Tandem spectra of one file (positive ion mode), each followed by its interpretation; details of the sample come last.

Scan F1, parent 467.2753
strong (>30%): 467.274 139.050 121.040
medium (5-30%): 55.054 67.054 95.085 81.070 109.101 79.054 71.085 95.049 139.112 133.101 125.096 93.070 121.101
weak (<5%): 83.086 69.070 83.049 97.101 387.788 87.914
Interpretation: Fragments with one fitting formula: 139.112 C9H15O+, 139.050 C6H7N2O2+, 133.101 C10H13+, 121.101 C9H13+, 109.101 C8H13+, 97.101 C7H13+, 95.085 C7H11+, 93.070 C7H9+, 83.086 C6H11+, 81.070 C6H9+, 79.054 C6H7+, 71.085 C5H11+, 69.070 C5H9+, 67.054 C5H7+, 55.054 C4H7+. Tentative formulas, best first: C24H39N2O7+ (97% of fragment height). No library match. Eluted at 315 s.

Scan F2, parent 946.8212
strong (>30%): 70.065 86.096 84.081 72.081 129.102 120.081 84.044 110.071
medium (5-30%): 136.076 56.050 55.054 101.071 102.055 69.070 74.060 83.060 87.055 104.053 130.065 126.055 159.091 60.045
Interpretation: Fragments with one fitting formula: 159.091 C10H11N2+, 130.065 C9H8N+, 120.081 C8H10N+, 102.055 C4H8NO2+, 101.071 C4H9N2O+, 87.055 C3H7N2O+, 86.096 C5H12N+, 84.081 C5H10N+, 84.044 C4H6NO+, 83.060 C4H7N2+, 74.060 C3H8NO+, 72.081 C4H10N+, 70.065 C4H8N+, 69.070 C5H9+, 60.045 C2H6NO+, 56.050 C3H6N+, 55.054 C4H7+. Possible markers: 120.081 (phenylalanine immonium), 86.096 (leucine or isoleucine immonium), 84.081 (lysine or pipecolate immonium). Formula: undetermined. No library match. Eluted at 320 s.

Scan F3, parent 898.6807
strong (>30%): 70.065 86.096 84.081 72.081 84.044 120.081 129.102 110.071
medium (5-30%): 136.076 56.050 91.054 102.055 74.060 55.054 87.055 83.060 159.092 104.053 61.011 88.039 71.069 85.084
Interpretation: Fragments with one fitting formula: 159.092 C10H11N2+, 120.081 C8H10N+, 102.055 C4H8NO2+, 91.054 C7H7+, 88.039 C3H6NO2+, 87.055 C3H7N2O+, 86.096 C5H12N+, 84.081 C5H10N+, 84.044 C4H6NO+, 83.060 C4H7N2+, 74.060 C3H8NO+, 72.081 C4H10N+, 70.065 C4H8N+, 56.050 C3H6N+, 55.054 C4H7+. Possible markers: 120.081 (phenylalanine immonium), 86.096 (leucine or isoleucine immonium), 84.081 (lysine or pipecolate immonium). Formula: undetermined. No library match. Eluted at 320 s.

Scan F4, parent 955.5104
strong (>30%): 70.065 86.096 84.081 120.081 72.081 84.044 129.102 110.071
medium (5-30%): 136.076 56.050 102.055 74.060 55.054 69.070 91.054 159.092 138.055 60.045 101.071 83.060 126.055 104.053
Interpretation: Fragments with one fitting formula: 159.092 C10H11N2+, 120.081 C8H10N+, 102.055 C4H8NO2+, 101.071 C4H9N2O+, 91.054 C7H7+, 86.096 C5H12N+, 84.081 C5H10N+, 84.044 C4H6NO+, 83.060 C4H7N2+, 74.060 C3H8NO+, 72.081 C4H10N+, 70.065 C4H8N+, 69.070 C5H9+, 60.045 C2H6NO+, 56.050 C3H6N+, 55.054 C4H7+. Possible markers: 120.081 (phenylalanine immonium), 86.096 (leucine or isoleucine immonium), 84.081 (lysine or pipecolate immonium). Formula: undetermined. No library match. Eluted at 321 s.

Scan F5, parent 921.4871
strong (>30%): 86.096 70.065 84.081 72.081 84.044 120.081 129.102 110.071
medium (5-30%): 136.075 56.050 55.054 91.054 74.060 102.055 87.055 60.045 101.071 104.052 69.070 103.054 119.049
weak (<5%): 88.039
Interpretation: Fragments with one fitting formula: 120.081 C8H10N+, 103.054 C8H7+, 102.055 C4H8NO2+, 101.071 C4H9N2O+, 91.054 C7H7+, 87.055 C3H7N2O+, 86.096 C5H12N+, 84.081 C5H10N+, 84.044 C4H6NO+, 74.060 C3H8NO+, 72.081 C4H10N+, 70.065 C4H8N+, 69.070 C5H9+, 60.045 C2H6NO+, 56.050 C3H6N+, 55.054 C4H7+. Possible markers: 120.081 (phenylalanine immonium), 86.096 (leucine or isoleucine immonium), 84.081 (lysine or pipecolate immonium). Formula: undetermined. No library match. Eluted at 321 s.

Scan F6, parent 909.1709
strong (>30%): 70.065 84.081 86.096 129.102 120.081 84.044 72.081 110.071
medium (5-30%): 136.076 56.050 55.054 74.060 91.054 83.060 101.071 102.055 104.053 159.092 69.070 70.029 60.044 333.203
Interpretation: Fragments with one fitting formula: 159.092 C10H11N2+, 136.076 C8H10NO+, 129.102 C6H13N2O+, 120.081 C8H10N+, 102.055 C4H8NO2+, 101.071 C4H9N2O+, 91.054 C7H7+, 86.096 C5H12N+, 84.081 C5H10N+, 84.044 C4H6NO+, 83.060 C4H7N2+, 74.060 C3H8NO+, 72.081 C4H10N+, 70.065 C4H8N+, 70.029 C3H4NO+, 69.070 C5H9+, 60.044 C2H6NO+, 56.050 C3H6N+, 55.054 C4H7+. Possible markers: 136.076 (tyrosine immonium), 120.081 (phenylalanine immonium), 86.096 (leucine or isoleucine immonium). Formula: undetermined. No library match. Eluted at 323 s.

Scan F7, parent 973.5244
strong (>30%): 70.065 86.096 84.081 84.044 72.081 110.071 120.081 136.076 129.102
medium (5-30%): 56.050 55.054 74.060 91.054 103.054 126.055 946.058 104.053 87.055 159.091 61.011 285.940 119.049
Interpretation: Fragments with one fitting formula: 159.091 C10H11N2+, 136.076 C8H10NO+, 126.055 C6H8NO2+, 120.081 C8H10N+, 103.054 C8H7+, 91.054 C7H7+, 87.055 C3H7N2O+, 86.096 C5H12N+, 84.081 C5H10N+, 84.044 C4H6NO+, 74.060 C3H8NO+, 72.081 C4H10N+, 70.065 C4H8N+, 56.050 C3H6N+, 55.054 C4H7+. Possible markers: 136.076 (tyrosine immonium), 120.081 (phenylalanine immonium), 86.096 (leucine or isoleucine immonium). Formula: undetermined. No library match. Eluted at 325 s.

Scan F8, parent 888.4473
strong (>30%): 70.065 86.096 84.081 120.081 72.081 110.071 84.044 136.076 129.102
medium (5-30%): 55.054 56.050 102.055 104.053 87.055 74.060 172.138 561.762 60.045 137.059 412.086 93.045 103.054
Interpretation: Fragments with one fitting formula: 120.081 C8H10N+, 103.054 C8H7+, 102.055 C4H8NO2+, 87.055 C3H7N2O+, 86.096 C5H12N+, 84.081 C5H10N+, 84.044 C4H6NO+, 74.060 C3H8NO+, 72.081 C4H10N+, 70.065 C4H8N+, 60.045 C2H6NO+, 56.050 C3H6N+, 55.054 C4H7+. Possible markers: 120.081 (phenylalanine immonium), 86.096 (leucine or isoleucine immonium), 84.081 (lysine or pipecolate immonium). Formula: undetermined. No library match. Eluted at 326 s.

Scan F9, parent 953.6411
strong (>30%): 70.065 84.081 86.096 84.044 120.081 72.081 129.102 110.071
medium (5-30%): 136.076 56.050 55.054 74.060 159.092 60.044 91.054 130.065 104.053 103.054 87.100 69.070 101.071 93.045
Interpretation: Fragments with one fitting formula: 159.092 C10H11N2+, 130.065 C9H8N+, 120.081 C8H10N+, 103.054 C8H7+, 101.071 C4H9N2O+, 93.045 C5H5N2+, 91.054 C7H7+, 86.096 C5H12N+, 84.081 C5H10N+, 84.044 C4H6NO+, 74.060 C3H8NO+, 72.081 C4H10N+, 70.065 C4H8N+, 69.070 C5H9+, 60.044 C2H6NO+, 56.050 C3H6N+, 55.054 C4H7+. Possible markers: 120.081 (phenylalanine immonium), 86.096 (leucine or isoleucine immonium), 84.081 (lysine or pipecolate immonium). Formula: undetermined. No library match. Eluted at 328 s.

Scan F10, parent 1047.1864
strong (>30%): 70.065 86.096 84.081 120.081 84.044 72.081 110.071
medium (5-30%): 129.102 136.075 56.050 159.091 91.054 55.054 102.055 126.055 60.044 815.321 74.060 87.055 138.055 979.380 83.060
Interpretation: Fragments with one fitting formula: 159.091 C10H11N2+, 120.081 C8H10N+, 102.055 C4H8NO2+, 91.054 C7H7+, 87.055 C3H7N2O+, 86.096 C5H12N+, 84.081 C5H10N+, 84.044 C4H6NO+, 83.060 C4H7N2+, 74.060 C3H8NO+, 72.081 C4H10N+, 70.065 C4H8N+, 60.044 C2H6NO+, 56.050 C3H6N+, 55.054 C4H7+. Possible markers: 120.081 (phenylalanine immonium), 86.096 (leucine or isoleucine immonium), 84.081 (lysine or pipecolate immonium). Formula: undetermined. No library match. Eluted at 329 s.

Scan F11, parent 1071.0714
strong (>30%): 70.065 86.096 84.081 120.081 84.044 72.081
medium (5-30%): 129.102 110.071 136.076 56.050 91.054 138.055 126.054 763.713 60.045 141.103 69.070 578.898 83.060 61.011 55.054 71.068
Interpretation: Fragments with one fitting formula: 141.103 C7H13N2O+, 138.055 C7H8NO2+, 136.076 C8H10NO+, 120.081 C8H10N+, 91.054 C7H7+, 86.096 C5H12N+, 84.081 C5H10N+, 84.044 C4H6NO+, 83.060 C4H7N2+, 72.081 C4H10N+, 70.065 C4H8N+, 69.070 C5H9+, 60.045 C2H6NO+, 56.050 C3H6N+, 55.054 C4H7+. Possible markers: 136.076 (tyrosine immonium), 120.081 (phenylalanine immonium), 86.096 (leucine or isoleucine immonium). Formula: undetermined. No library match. Eluted at 331 s.

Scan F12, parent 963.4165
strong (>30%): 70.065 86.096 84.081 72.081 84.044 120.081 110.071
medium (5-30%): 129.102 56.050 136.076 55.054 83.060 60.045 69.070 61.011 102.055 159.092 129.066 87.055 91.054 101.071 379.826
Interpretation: Fragments with one fitting formula: 159.092 C10H11N2+, 136.076 C8H10NO+, 129.102 C6H13N2O+, 120.081 C8H10N+, 102.055 C4H8NO2+, 101.071 C4H9N2O+, 91.054 C7H7+, 87.055 C3H7N2O+, 86.096 C5H12N+, 84.081 C5H10N+, 84.044 C4H6NO+, 83.060 C4H7N2+, 72.081 C4H10N+, 70.065 C4H8N+, 69.070 C5H9+, 60.045 C2H6NO+, 56.050 C3H6N+, 55.054 C4H7+. Possible markers: 136.076 (tyrosine immonium), 120.081 (phenylalanine immonium), 86.096 (leucine or isoleucine immonium). Formula: undetermined. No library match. Eluted at 331 s.

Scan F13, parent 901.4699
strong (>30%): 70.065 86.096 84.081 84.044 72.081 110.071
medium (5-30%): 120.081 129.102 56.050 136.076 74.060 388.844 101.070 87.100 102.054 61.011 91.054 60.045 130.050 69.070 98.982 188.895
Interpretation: Fragments with one fitting formula: 130.050 C5H8NO3+, 120.081 C8H10N+, 102.054 C4H8NO2+, 101.070 C4H9N2O+, 91.054 C7H7+, 86.096 C5H12N+, 84.081 C5H10N+, 84.044 C4H6NO+, 74.060 C3H8NO+, 72.081 C4H10N+, 70.065 C4H8N+, 69.070 C5H9+, 60.045 C2H6NO+, 56.050 C3H6N+. Possible markers: 120.081 (phenylalanine immonium), 86.096 (leucine or isoleucine immonium), 84.081 (lysine or pipecolate immonium). Formula: undetermined. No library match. Eluted at 335 s.

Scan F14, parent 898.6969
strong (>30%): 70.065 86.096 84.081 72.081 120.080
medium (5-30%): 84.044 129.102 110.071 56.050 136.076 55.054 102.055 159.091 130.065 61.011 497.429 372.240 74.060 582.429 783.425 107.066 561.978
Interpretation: Fragments with one fitting formula: 159.091 C10H11N2+, 136.076 C8H10NO+, 130.065 C9H8N+, 129.102 C6H13N2O+, 120.080 C8H10N+, 102.055 C4H8NO2+, 86.096 C5H12N+, 84.081 C5H10N+, 84.044 C4H6NO+, 74.060 C3H8NO+, 72.081 C4H10N+, 70.065 C4H8N+, 56.050 C3H6N+, 55.054 C4H7+. Possible markers: 136.076 (tyrosine immonium), 120.080 (phenylalanine immonium), 86.096 (leucine or isoleucine immonium). Formula: undetermined. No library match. Eluted at 335 s.

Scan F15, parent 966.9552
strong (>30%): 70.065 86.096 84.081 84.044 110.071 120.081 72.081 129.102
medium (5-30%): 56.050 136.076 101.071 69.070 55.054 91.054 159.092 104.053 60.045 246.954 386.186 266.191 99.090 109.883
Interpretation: Fragments with one fitting formula: 159.092 C10H11N2+, 136.076 C8H10NO+, 120.081 C8H10N+, 101.071 C4H9N2O+, 91.054 C7H7+, 86.096 C5H12N+, 84.081 C5H10N+, 84.044 C4H6NO+, 72.081 C4H10N+, 70.065 C4H8N+, 69.070 C5H9+, 60.045 C2H6NO+, 56.050 C3H6N+, 55.054 C4H7+. Possible markers: 120.081 (phenylalanine immonium), 86.096 (leucine or isoleucine immonium), 84.081 (lysine or pipecolate immonium). Formula: undetermined. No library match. Eluted at 339 s.

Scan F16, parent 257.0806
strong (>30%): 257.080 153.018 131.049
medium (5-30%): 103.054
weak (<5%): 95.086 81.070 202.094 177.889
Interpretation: Ion C15H13O4+, likely [M+H]+ of C15H12O4; structure open. Eluted at 364 s.
Candidates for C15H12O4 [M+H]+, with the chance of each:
O=C1CC(=C2C=CCC=C2)Oc2cc(O)cc(O)c21 (in silico) (0.12)
O=C1C=C(O)CC(=O)C1=C(O)C=Cc1ccccc1 (in silico) (0.08)
none of these (0.80)
Peaks:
257.080 = C15H13O4+ precursor
153.018 = C7H5O4+
131.049 = C9H7O+
103.054 = C8H7+

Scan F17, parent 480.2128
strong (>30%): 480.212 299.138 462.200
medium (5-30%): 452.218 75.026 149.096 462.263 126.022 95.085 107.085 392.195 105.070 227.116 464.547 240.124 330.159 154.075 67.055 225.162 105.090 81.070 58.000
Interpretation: Best ion formula, uncertain: C26H30N3O6+. Eluted at 367 s.
Peaks:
480.212 = C26H30N3O6+ precursor
462.200 = C26H28N3O5+
452.218 = C25H30N3O5+
392.195 = C23H26N3O3+
330.159 = C21H20N3O+
299.138 = C17H19N2O3+
240.124 = C12H18NO4+
227.116 = C11H17NO4+•
225.162 = C17H21+
149.096 = C10H13O+
107.085 = C8H11+
105.070 = C8H9+
95.085 = C7H11+
81.070 = C6H9+
67.055 = C5H7+

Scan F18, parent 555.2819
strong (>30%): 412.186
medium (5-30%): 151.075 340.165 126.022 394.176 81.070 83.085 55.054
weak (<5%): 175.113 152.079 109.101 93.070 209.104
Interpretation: Fragments with one fitting formula: 83.085 C6H11+, 81.070 C6H9+, 55.054 C4H7+. Formula: undetermined. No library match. Eluted at 390 s.

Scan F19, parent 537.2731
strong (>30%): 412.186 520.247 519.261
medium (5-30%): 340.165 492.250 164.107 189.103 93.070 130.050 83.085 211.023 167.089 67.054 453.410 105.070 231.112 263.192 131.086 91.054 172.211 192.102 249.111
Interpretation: Precursor loses NH3 to 520.247, H2O to 519.261, CH3NO to 492.250. Tentative formulas, best first: C32H38N2NaO4+ (85% of fragment height); C27H42N2O7P+ (89% of fragment height). Top candidate: [M+Na]+ of C32H38N2O4. Under C32H38N2NaO4+: fragment formulas: 520.247 C32H35NNaO4+, 519.261 C32H36N2NaO3+, 492.250 C31H35NNaO3+, 412.186 C25H27NNaO3+, 231.112 C13H15N2O2+, 192.102 C11H14NO2+, 189.103 C11H13N2O+, 164.107 C10H14NO+, 131.086 C10H11+, 130.050 C5H8NO3+, 105.070 C8H9+, 93.070 C7H9+, 91.054 C7H7+, 83.085 C6H11+, 67.054 C5H7+. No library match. Eluted at 395 s.

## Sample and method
Organism: Mus musculus
MS platform: Q Exactive
Data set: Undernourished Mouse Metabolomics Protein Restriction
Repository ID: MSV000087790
